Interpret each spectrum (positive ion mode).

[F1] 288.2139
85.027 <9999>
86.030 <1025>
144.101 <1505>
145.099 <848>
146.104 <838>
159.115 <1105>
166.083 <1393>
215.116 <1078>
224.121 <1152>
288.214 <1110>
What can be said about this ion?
Assigned ions: 159.115 C12H15+, 145.099 C11H13+, 144.101 C7H14NO2+, 85.027 C4H5O2+. Best ion formula, uncertain: C15H30NO4+. Retention 4.6 min.

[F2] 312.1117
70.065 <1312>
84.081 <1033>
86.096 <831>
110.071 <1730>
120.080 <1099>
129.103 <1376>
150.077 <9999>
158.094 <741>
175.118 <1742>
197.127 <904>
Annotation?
Small ions: 86.096 C5H12N+, 84.081 C5H10N+, 70.065 C4H8N+. Retention 3.0 min.

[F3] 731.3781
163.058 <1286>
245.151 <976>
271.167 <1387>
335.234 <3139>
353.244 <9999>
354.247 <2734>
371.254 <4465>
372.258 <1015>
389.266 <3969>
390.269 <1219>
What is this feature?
Peaks explained: 389.266 C24H37O4+, 371.254 C24H35O3+, 353.244 C24H33O2+, 335.234 C24H31O+. Likely formula C36H58O15 ([M+H]+, ion C36H59O15+). Retention 4.8 min.
Possible structures for C36H58O15 [M+H]+ (probability): CC(CCC(=O)O)C1CCC2C3C(O)CC4CC(OC5OC(CO)C(OC6OC(CO)C(O)C(O)C6O)C(O)C5O)CCC4(C)C3CC(=O)C12C (in silico), p=7% | CC(CCC(=O)OC1OC(COC2OC(CO)C(O)C(O)C2O)C(O)C(O)C1O)C1CCC2C3C(=O)CC4CC(O)CCC4(C)C3CC(O)C12C (in silico), p=4% | other, p=89%

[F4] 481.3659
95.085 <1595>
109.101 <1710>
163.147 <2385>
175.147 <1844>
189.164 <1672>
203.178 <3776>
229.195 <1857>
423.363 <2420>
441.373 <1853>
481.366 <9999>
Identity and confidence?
Main product ions: 229.195 C17H25+, 163.147 C12H19+, 109.101 C8H13+. Likely formula C30H50O3 ([M+Na]+, ion C30H50NaO3+). Retention 7.6 min.

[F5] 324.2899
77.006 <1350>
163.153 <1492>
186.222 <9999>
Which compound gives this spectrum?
Best ion formula, uncertain: C20H38NO2+. Retention 7.5 min.

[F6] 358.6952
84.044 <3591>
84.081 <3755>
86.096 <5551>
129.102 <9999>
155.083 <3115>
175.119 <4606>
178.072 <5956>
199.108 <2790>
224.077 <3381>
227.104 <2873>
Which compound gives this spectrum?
Small ions: 86.096 C5H12N+, 84.081 C5H10N+. Possible markers: 86.096 (leucine or isoleucine immonium), 84.081 (lysine or pipecolate immonium). Retention 3.0 min.

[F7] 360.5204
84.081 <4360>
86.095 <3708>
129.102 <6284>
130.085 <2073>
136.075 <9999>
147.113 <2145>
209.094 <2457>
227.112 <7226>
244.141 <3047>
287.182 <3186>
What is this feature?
Small ions: 86.095 C5H12N+, 84.081 C5H10N+. Possible markers: 86.095 (leucine or isoleucine immonium), 84.081 (lysine or pipecolate immonium). Retention 3.1 min.

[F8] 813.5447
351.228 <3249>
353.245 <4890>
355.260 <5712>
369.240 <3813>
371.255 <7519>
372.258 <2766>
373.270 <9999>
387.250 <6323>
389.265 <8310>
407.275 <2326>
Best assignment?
Main product ions: 389.265 C24H37O4+, 387.250 C24H35O4+, 373.270 C24H37O3+, 371.255 C24H35O3+, 355.260 C24H35O2+, 353.245 C24H33O2+. Best ion formula, uncertain: C48H77O10+. Retention 5.1 min.

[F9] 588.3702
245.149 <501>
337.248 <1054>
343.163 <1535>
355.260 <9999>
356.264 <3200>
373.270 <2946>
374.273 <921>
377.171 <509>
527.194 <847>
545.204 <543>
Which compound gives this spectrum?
Likely formula C30H50O10 ([M+NH4]+, ion C30H54NO10+). Retention 5.1 min.

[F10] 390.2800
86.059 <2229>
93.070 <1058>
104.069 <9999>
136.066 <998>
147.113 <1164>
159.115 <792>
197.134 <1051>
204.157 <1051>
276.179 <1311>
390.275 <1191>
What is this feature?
Small ions: 104.069 C4H10NO2+, 86.059 C4H8NO+. Retention 4.5 min.

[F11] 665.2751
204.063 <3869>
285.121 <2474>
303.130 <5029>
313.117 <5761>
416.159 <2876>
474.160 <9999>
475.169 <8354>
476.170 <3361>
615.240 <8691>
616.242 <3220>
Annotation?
Main product ions: 615.240 C33H35N4O8+, 474.160 C26H24N3O6+. Likely formula C34H40N4O10 ([M+H]+, ion C34H41N4O10+). Retention 4.2 min.

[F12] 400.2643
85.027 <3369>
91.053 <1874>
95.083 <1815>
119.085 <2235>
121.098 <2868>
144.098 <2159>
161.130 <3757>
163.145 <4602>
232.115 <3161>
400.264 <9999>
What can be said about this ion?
Peaks explained: 232.115 C10H18NO5+, 161.130 C12H17+, 85.027 C4H5O2+. The ion is C21H38NO6+. Retention 4.4 min.

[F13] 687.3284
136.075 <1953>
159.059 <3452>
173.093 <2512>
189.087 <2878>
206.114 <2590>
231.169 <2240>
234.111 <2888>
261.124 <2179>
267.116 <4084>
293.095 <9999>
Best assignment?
Unknown. Retention 3.8 min.

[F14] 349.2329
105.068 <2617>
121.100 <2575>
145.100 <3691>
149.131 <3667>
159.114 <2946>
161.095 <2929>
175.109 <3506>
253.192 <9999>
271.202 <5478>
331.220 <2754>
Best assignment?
Main product ions: 271.202 C19H27O+, 253.192 C19H25+, 145.100 C11H13+. Likely formula C21H32O4 ([M+H]+, ion C21H33O4+). Retention 4.3 min.
Possible structures for C21H32O4 [M+H]+ (probability): CC(=O)C1(O)CCC2C3CCC4CC(O)CCC4(C)C3C(=O)CC21C, p=44% | Alfadolone, CC12CC(=O)C3C(CCC4CC(O)CCC43C)C1CCC2C(=O)CO, p=30% | CC(=O)C1(O)CCC2C3CC(=O)C4CC(O)CCC4(C)C3CCC21C, p=6% | other, p=20%

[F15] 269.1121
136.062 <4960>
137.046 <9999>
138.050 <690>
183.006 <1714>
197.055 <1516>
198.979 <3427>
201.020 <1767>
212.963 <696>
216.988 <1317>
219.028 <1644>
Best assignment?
Tentatively Ser-Tyr, NC(CO)C(=O)NC(Cc1ccc(O)cc1)C(=O)O or a related isomer (C12H16N2O5, [M+H]+). This scan alone may not settle the call. Retention 0.7 min.
Possible structures for C12H16N2O5 [M+H]+ (probability): Tyrosyl-Serine, NC(Cc1ccc(O)cc1)C(=O)NC(CO)C(=O)O, p=12% | Ser-Tyr, NC(CO)C(=O)NC(Cc1ccc(O)cc1)C(=O)O, p=11% | other, p=77%

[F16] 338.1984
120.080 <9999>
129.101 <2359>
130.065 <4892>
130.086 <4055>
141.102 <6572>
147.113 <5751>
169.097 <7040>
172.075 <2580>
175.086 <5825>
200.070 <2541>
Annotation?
No annotation. Retention 3.4 min.

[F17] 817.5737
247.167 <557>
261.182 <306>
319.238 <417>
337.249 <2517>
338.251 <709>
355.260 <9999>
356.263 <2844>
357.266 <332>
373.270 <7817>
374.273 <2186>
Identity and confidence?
The ion is C48H81O10+. This scan alone may not settle the call. Retention 4.7 min.
Possible structures for C24H40O5 [2M+H]+ (probability): Muricholic acid, CC(CCC(=O)O)C1CCC2C3C(O)C(O)C4CC(O)CCC4(C)C3CCC12C, p=30% | CC(CCC(=O)O)C1CCC2C3C(O)CC4CC(O)CCC4(C)C3C(O)CC12C, p=7% | other, p=63%

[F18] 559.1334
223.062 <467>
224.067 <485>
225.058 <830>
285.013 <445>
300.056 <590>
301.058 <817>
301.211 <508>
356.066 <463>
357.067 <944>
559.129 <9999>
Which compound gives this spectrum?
Likely siloxane background ion. This scan alone may not settle the call. Retention 8.7 min.

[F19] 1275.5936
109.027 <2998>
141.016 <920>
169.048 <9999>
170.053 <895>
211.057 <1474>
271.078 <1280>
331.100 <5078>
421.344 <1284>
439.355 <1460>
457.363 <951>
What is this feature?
Peaks explained: 331.100 C14H19O9+, 169.048 C8H9O4+, 109.027 C6H5O2+. [M+H]+ of C61H94O28; probably Soyasaponin Af, CC(=O)OCC1OC(OC2C(O)COC(OC3C(O)C(C)(C)CC4C5=CCC6C7(C)CCC(OC8OC(C(=O)O)C(O)C(O)C8OC8OC(CO)C(O)C(O)C8O)C(C)(CO)C7CCC6(C)C5(C)CCC43C)C2O)C(OC(C)=O)C(OC(C)=O)C1OC(C)=O or a near isomer. Retention 5.5 min.
Possible structures for C61H94O28 [M+H]+ (probability): Soyasaponin Af, CC(=O)OCC1OC(OC2C(O)COC(OC3C(O)C(C)(C)CC4C5=CCC6C7(C)CCC(OC8OC(C(=O)O)C(O)C(O)C8OC8OC(CO)C(O)C(O)C8O)C(C)(CO)C7CCC6(C)C5(C)CCC43C)C2O)C(OC(C)=O)C(OC(C)=O)C1OC(C)=O, p=78% | other, p=22%

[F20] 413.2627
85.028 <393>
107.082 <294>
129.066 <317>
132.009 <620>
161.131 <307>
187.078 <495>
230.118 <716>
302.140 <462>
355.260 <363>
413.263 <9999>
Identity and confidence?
Best ion formula, uncertain: C24H38NaO4+. This scan alone may not settle the call. Retention 5.2 min.

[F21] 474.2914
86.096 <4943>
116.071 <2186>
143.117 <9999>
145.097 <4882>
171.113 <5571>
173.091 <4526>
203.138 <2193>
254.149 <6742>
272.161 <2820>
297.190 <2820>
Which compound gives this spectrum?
Peaks explained: 254.149 C12H20N3O3+, 171.113 C8H15N2O2+, 143.117 C7H15N2O+. Likely formula C21H39N5O7 ([M+H]+, ion C21H40N5O7+). Likely class: Carboxylic acids and derivatives. Retention 3.8 min.

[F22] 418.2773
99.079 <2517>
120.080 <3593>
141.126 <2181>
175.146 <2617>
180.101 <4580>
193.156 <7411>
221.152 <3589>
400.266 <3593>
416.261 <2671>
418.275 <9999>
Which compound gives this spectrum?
Likely formula C21H39NO7 ([M+H]+, ion C21H40NO7+). This scan alone may not settle the call. Retention 4.1 min.

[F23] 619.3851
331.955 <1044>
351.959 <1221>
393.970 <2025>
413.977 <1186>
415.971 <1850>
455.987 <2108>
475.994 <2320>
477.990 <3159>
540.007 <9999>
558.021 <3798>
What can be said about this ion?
Best ion formula, uncertain: C35H55O9+. This ion alone may not settle the call. Some main peaks are unassigned, so the spectrum may be mixed. Retention 7.3 min.

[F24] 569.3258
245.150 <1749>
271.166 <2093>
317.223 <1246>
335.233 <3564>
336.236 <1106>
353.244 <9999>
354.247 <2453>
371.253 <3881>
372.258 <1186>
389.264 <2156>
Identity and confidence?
Peaks explained: 389.264 C24H37O4+, 371.253 C24H35O3+, 271.166 C18H23O2+. Likely formula C30H48O10 ([M+H]+, ion C30H49O10+). Some main peaks are unassigned, so the spectrum may be mixed. Retention 4.8 min.

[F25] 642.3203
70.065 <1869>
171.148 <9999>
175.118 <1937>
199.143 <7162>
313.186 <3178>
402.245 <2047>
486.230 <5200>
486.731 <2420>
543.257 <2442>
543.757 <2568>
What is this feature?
Small ions: 70.065 C4H8N+. Possible markers: 70.065 (proline immonium). Retention 3.2 min.

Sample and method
Sample origin: Acinonyx jubatus
Acquired on: maXis
Sample: treatment: original diet (Special Beef); health: unhealthy; material: feces; method: C18 positive ESI maXis
Study: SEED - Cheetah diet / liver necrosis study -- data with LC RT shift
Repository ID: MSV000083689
